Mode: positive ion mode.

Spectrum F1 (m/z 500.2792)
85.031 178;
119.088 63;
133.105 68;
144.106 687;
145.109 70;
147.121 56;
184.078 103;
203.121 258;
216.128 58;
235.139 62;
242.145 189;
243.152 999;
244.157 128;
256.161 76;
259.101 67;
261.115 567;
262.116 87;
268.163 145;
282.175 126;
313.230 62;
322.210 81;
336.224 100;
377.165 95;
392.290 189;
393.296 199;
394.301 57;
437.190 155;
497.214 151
Formula candidates: C25H43NO7P+ 0.34. RT 291 s.

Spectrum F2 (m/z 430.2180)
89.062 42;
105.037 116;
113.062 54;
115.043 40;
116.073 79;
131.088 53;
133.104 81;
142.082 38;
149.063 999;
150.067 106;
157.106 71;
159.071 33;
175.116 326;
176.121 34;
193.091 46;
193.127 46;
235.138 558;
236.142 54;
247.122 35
Formula candidates: C23H32N3O3S+ 0.18. RT 288 s.

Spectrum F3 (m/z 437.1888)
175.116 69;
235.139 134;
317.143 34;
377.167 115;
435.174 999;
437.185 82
Formula candidates: C25H29N2O3S+ 0.08. Mass differences fit C2H4O2 to 377.167. RT 287 s.

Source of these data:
Species: Homo sapiens
Acquired on: maXis
Preparation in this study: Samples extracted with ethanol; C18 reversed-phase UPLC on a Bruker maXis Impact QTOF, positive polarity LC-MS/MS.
Material: feces
Clinical group: healthy late preterm infant
Method: C18 RP-UPLC maXis Impact positive mode
Tags: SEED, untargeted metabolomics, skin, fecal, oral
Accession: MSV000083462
